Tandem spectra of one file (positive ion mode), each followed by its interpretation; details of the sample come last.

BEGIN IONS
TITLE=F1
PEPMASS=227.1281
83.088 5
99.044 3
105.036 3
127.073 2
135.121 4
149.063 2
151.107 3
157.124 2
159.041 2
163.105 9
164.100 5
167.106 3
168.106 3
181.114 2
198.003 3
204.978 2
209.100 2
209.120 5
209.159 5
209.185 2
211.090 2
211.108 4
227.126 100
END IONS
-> The ion is C12H19O4+. A better scan would help confirm this. RT = 3.7 min

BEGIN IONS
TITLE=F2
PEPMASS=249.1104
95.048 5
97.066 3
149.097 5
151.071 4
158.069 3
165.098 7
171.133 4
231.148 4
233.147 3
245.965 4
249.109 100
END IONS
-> Ion formula probably C12H18NaO4+. A better scan would help confirm this. RT = 3.7 min

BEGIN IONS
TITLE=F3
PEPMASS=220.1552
113.099 9
173.057 8
176.123 5
189.113 7 C9H17O4+ loss of CH5N
203.128 100 C10H19O4+ loss of NH3
204.132 5
END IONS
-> The ion is C10H22NO4+. A better scan would help confirm this. Estimated probability 0.94. RT = 3.9 min

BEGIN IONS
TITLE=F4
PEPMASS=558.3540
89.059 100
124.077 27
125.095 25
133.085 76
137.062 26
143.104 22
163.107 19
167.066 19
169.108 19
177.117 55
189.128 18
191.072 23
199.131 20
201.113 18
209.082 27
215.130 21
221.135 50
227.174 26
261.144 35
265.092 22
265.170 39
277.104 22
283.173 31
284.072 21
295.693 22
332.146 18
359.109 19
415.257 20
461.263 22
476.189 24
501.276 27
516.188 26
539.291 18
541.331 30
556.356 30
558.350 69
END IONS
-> Precursor loses NH3 to 541.331. Low-mass fragments fit 124.077 C7H10NO+, 89.059 C4H9O2+. Possible markers: 89.059 (polyethylene glycol unit). No confident formula. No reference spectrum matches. RT = 3.8 min

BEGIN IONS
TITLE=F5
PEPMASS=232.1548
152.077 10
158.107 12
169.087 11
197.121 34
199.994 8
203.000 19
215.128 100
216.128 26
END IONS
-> The ion is C11H22NO4+. A better scan would help confirm this. RT = 3.8 min

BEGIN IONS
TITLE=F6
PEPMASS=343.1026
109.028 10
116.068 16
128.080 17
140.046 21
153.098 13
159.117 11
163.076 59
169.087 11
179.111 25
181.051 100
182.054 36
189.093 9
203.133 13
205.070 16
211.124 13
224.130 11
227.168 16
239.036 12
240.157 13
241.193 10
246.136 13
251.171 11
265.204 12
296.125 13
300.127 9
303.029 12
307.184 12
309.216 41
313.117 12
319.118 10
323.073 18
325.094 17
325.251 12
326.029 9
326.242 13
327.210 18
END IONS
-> Precursor loses H2O to 325.094, C6H10O5 to 181.051. Low-mass fragments fit 159.117 C12H15+. No confident formula. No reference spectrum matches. RT = 3.7 min

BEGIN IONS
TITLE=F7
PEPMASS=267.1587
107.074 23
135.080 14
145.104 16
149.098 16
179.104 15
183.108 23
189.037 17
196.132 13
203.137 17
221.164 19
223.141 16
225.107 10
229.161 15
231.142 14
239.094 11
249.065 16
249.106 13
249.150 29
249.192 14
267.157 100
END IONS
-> Ion formula probably C15H23O4+. RT = 3.7 min

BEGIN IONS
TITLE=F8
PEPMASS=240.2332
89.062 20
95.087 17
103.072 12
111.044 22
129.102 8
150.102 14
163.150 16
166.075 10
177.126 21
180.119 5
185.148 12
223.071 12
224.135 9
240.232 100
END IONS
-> Ion formula probably C15H30NO+. Possibly formed in the source. RT = 3.8 min

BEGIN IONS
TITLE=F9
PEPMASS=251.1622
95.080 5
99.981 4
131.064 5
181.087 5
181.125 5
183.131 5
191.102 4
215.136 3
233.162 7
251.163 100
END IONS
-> Ion formula probably C13H24NaO3+. A better scan would help confirm this. RT = 3.9 min

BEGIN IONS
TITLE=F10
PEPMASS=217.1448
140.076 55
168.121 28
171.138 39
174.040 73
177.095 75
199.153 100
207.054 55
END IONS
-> Ion formula probably C11H21O4+. A better scan would help confirm this. RT = 3.9 min

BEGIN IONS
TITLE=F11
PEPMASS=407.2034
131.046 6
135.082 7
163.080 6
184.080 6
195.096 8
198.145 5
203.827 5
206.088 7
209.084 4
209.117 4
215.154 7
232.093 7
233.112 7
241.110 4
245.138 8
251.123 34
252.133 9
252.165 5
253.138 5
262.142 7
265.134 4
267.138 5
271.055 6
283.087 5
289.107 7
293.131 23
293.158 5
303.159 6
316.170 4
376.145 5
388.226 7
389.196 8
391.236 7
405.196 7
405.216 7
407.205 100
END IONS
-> Ion formula probably C22H31O7+. A better scan would help confirm this. RT = 3.7 min

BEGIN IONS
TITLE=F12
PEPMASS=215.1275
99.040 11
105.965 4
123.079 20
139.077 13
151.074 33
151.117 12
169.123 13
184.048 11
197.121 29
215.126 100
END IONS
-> Ion formula probably C11H19O4+. RT = 3.8 min

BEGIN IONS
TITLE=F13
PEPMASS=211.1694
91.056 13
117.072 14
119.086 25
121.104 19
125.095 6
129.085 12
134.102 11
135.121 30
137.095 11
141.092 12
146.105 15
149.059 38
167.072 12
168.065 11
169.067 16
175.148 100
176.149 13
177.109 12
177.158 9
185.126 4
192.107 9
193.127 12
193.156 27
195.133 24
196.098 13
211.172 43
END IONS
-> The ion is C13H23O2+. Some main peaks are unassigned, so the spectrum may be mixed. RT = 3.9 min

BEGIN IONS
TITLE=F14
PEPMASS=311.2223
109.100 9 C8H13+
123.079 11
126.096 10
127.109 22
147.117 8 C11H15+
155.107 46 C9H15O2+
163.114 11
165.085 10
165.123 17
167.142 8
173.135 11
175.144 12
176.107 10
177.155 9
189.126 9
193.159 62 C13H21O+
204.148 8
209.151 13
211.169 91 C13H23O2+
212.172 15
215.180 18 C16H23+ loss of C2H8O4
241.146 9
246.147 10
249.148 8 C15H21O3+ loss of C3H10O
251.158 15
257.052 9
257.189 18 C18H25O+ loss of 3 H2O
275.203 18
285.191 10
287.064 10
291.191 12
293.211 100 C18H29O3+ loss of H2O
294.216 34
295.203 9
309.225 49
311.219 91 precursor
END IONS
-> Ion formula probably C18H31O4+. Estimated probability 0.82. RT = 3.7 min

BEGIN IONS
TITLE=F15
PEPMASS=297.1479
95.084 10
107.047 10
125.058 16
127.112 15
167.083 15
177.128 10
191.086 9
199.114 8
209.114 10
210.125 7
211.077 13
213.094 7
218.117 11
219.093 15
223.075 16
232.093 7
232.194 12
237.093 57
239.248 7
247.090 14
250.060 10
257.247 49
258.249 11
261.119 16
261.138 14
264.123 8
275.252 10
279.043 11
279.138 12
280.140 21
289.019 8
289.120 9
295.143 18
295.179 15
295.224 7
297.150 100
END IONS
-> Ion formula probably C19H21O3+. RT = 3.8 min

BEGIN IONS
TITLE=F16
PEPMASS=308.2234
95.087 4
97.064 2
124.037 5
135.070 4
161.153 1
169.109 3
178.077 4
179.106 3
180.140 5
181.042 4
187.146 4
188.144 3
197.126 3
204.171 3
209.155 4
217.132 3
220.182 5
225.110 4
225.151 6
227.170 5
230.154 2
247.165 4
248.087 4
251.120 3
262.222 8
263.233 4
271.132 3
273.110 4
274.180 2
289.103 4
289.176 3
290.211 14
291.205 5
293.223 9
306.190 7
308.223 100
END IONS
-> The ion is C18H30NO3+. A better scan would help confirm this. RT = 3.7 min

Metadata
Species: Homo sapiens
Instrument: maXis
Preparation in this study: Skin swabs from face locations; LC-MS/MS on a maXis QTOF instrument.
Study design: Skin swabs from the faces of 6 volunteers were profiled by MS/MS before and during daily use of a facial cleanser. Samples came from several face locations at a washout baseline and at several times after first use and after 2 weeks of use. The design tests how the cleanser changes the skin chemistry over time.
Time: day 14, 24 hours after use
Material: facial skin swab
Treatment: Colgate facial cleanser
Dataset: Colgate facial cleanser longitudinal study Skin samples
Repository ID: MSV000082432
